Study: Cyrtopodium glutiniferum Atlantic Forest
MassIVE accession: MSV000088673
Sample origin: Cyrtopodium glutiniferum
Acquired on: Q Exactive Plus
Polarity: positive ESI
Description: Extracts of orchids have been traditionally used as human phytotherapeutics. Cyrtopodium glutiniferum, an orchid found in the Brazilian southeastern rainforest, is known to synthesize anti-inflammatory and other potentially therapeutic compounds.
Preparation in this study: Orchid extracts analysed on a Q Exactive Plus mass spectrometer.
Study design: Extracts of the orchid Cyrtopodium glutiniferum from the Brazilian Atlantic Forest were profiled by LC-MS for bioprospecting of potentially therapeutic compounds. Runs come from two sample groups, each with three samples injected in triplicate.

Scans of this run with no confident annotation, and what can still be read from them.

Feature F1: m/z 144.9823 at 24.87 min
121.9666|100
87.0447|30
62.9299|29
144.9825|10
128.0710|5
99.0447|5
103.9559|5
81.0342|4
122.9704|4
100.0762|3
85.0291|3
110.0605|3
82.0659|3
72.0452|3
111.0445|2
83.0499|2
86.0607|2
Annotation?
Likely inorganic or metal-containing ion. Confidence 0.80.

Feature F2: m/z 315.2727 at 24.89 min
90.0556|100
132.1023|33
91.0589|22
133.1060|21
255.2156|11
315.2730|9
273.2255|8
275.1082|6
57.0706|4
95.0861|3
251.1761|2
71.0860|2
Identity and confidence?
C18H36NO3+; most likely C18H35NO3 as [M+H]+. No structure assigned. The selected precursor is its M+1 isotope peak. Confidence 0.80.

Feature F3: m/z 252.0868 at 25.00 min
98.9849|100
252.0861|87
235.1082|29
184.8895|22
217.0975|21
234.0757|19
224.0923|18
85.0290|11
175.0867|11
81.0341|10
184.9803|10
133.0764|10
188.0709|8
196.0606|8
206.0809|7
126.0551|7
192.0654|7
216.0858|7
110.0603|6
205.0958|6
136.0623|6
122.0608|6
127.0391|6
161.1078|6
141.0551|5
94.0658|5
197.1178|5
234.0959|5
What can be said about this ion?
Neutral losses: CO to 224.0923. By mass alone: 141.0551 C7H9O3+, 136.0623 C5H6N5+, 133.0764 C8H9N2+, 127.0391 C6H7O3+, 126.0551 C6H8NO2+, 122.0608 C7H8NO+, 110.0603 C6H8NO+, 94.0658 C6H8N+, 85.0290 C4H5O2+, 81.0341 C5H5O+. No confident formula. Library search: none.

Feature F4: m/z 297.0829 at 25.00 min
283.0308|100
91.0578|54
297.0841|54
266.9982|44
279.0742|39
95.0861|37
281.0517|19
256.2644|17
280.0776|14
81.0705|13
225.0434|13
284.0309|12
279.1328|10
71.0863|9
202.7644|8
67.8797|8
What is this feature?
Likely iron adduct ion: FeC10H25O4S+. Confidence 0.68.
